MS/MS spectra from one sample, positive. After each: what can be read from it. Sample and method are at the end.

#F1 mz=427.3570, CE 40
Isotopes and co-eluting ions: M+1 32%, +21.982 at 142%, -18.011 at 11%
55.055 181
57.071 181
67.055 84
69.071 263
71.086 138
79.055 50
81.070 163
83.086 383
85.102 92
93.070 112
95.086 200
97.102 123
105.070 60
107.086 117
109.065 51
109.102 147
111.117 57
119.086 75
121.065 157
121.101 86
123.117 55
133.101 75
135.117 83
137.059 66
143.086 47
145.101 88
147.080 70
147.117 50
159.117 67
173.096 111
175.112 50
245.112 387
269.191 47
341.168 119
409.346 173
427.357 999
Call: C29H47O2+; most likely C29H46O2 as [M+H]+. No structure assigned. Likely class: Steroids and steroid derivatives. Retention time: 7.9 min.
Ranked candidates for C29H46O2 [M+H]+: 6-Hydroxystigmasta-4,22-dien-3-one, CCC(C=CC(C)C1CCC2C3CC(O)C4=CC(=O)CCC4(C)C3CCC12C)C(C)C, p=0.10; 7-Oxostigmasterol, CCC(C=CC(C)C1CCC2C3C(=O)C=C4CC(O)CCC4(C)C3CCC12C)C(C)C, p=0.10; CCC(C=CC(C)C1CCC2C3CC(=O)C4CC5OC5CC4(C)C3CCC12C)C(C)C, p=0.07; CCC(C=CC(C)C1CCC2C3CC=C4CC(O)CC(=O)C4(C)C3CCC12C)C(C)C, p=0.04; something else, p=0.69
Assigned peaks: 55.055 C4H7+; 57.071 C4H9+; 67.055 C5H7+; 69.071 C5H9+; 71.086 C5H11+; 79.055 C6H7+; 81.070 C6H9+; 83.086 C6H11+; 85.102 C6H13+; 93.070 C7H9+; 95.086 C7H11+; 97.102 C7H13+; 105.070 C8H9+; 107.086 C8H11+; 109.065 C7H9O+; 109.102 C8H13+; 111.117 C8H15+; 119.086 C9H11+; 121.065 C8H9O+; 121.101 C9H13+; 123.117 C9H15+; 133.101 C10H13+; 135.117 C10H15+; 137.059 C8H9O2+; 143.086 C11H11+; 145.101 C11H13+; 147.080 C10H11O+; 147.117 C11H15+; 159.117 C12H15+; 173.096 C12H13O+; 175.112 C12H15O+; 269.191 C19H25O+ (loss of C10H22O); 409.346 C29H45O+ (loss of H2O); 427.357 precursor

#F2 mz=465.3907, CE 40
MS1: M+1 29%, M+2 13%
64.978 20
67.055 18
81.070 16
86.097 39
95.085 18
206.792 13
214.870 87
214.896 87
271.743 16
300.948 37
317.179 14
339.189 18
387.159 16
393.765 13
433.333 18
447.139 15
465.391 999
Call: Fragments with one fitting formula: 95.085 C7H11+, 86.097 C5H12N+, 81.070 C6H9+, 67.055 C5H7+. No confident formula. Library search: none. Retention time: 7.9 min.

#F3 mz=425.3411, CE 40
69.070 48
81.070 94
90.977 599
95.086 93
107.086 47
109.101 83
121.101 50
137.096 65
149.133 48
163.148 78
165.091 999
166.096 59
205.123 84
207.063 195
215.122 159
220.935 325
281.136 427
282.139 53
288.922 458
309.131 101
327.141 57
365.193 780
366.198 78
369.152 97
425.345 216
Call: Tentative composition C29H45O2+. This scan alone may not settle the call. The spectrum may be mixed. Retention time: 7.9 min.

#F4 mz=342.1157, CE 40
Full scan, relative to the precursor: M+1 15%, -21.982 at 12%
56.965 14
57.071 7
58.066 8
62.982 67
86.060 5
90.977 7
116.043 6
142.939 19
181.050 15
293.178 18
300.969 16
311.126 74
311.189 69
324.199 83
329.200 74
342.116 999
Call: Fragments with one fitting formula: 86.060 C4H8NO+, 58.066 C3H8N+, 57.071 C4H9+. No confident formula. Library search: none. Retention time: 7.9 min.

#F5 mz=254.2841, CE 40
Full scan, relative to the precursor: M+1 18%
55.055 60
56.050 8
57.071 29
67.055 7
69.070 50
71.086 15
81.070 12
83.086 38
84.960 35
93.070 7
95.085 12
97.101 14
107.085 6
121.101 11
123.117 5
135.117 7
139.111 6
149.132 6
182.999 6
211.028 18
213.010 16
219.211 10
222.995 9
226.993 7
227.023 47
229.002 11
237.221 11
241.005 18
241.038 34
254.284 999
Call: C17H36N+; most likely C17H35N as [M+H]+. No structure assigned. Retention time: 7.9 min.

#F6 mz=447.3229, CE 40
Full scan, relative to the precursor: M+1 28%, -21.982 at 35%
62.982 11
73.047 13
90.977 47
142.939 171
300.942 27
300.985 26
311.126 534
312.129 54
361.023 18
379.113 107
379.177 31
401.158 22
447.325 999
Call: Tentative composition C29H44NaO2+. This ion alone may not settle the call. Retention time: 8.0 min.

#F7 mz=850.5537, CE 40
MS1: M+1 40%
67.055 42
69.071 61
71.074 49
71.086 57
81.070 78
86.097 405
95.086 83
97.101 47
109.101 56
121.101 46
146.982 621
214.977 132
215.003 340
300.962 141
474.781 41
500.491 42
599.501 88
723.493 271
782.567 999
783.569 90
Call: Fragments with one fitting formula: 109.101 C8H13+, 95.086 C7H11+, 86.097 C5H12N+, 81.070 C6H9+, 71.086 C5H11+, 69.071 C5H9+. No confident formula. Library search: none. Retention time: 8.0 min.

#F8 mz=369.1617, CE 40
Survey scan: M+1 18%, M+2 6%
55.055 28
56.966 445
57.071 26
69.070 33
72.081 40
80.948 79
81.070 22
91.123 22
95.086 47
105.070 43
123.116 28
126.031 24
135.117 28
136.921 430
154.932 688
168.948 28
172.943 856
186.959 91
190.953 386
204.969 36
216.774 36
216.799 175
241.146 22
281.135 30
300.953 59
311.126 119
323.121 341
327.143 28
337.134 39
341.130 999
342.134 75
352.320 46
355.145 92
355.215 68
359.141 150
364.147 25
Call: Mass differences fit C2H4 to 341.130, C2H6O to 323.121. No confident formula. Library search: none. Retention time: 8.0 min.

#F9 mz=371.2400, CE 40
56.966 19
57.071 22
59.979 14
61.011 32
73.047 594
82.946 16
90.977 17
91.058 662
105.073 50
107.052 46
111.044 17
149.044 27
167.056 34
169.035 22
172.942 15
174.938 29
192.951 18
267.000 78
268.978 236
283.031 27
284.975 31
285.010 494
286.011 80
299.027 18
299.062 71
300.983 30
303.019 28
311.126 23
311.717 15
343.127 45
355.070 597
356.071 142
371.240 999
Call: Likely siloxane background ion. The spectrum may be mixed. Retention time: 8.0 min.

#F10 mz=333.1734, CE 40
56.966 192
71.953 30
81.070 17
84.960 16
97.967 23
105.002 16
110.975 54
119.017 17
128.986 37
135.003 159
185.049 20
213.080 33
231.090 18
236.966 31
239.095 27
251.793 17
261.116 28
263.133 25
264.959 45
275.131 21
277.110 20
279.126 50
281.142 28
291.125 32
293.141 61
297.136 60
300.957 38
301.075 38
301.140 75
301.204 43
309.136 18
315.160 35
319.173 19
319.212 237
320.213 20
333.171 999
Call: Likely calcium adduct ion: CaC15H32NO2Cl+. The spectrum may be mixed. Retention time: 8.0 min.

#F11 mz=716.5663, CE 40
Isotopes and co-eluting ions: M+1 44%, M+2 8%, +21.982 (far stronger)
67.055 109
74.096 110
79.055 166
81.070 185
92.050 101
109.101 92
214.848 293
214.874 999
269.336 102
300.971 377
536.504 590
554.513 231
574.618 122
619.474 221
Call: Tentative composition C40H78NO9+. Retention time: 8.0 min.

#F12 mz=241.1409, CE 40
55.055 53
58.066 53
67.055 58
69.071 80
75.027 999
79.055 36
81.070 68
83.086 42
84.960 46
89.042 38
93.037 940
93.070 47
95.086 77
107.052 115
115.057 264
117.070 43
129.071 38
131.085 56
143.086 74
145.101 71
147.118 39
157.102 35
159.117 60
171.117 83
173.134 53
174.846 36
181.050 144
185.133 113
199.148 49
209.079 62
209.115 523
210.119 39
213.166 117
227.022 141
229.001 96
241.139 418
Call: Mass differences fit CH4O to 209.115. Fragments with one fitting formula: 69.071 C5H9+, 58.066 C3H8N+, 55.055 C4H7+. No confident formula. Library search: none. The spectrum may be mixed. Retention time: 8.0 min.

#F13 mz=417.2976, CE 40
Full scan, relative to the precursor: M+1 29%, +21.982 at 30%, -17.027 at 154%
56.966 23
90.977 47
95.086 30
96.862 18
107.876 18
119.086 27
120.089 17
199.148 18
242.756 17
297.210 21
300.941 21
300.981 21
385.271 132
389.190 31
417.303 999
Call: Fragments with one fitting formula: 119.086 C9H11+, 95.086 C7H11+. No confident formula. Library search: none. Retention time: 8.0 min.

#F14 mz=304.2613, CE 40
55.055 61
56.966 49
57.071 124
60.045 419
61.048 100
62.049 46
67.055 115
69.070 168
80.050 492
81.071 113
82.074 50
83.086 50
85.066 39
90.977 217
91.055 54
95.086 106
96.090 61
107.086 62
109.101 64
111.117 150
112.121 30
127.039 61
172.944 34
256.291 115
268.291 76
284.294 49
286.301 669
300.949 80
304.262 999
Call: Fragments with one fitting formula: 111.117 C8H15+, 109.101 C8H13+, 95.086 C7H11+, 91.055 C7H7+, 85.066 C5H9O+, 83.086 C6H11+, 81.071 C6H9+, 80.050 C5H6N+, 69.070 C5H9+, 67.055 C5H7+, 60.045 C2H6NO+, 57.071 C4H9+, 55.055 C4H7+. No confident formula. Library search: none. The spectrum may be mixed. Retention time: 8.0 min.

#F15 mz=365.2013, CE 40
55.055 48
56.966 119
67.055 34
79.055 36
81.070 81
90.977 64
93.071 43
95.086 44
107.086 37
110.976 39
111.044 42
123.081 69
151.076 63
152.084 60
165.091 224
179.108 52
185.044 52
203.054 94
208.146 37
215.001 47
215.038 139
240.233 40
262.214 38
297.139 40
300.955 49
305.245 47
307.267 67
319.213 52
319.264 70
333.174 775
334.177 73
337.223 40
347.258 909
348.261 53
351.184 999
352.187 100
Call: Fragments with one fitting formula: 123.081 C8H11O+, 81.070 C6H9+. No confident formula. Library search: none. The spectrum may be mixed. Retention time: 8.0 min.

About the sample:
Organism or sample type: Triticum aestivum
Acquired on: Thermo Q Exactive HF-X Orbitrap
Method: positive polarity, C18
Extract: 80% methanol
Strain: Zhengmai 7698
Material: grain
Sample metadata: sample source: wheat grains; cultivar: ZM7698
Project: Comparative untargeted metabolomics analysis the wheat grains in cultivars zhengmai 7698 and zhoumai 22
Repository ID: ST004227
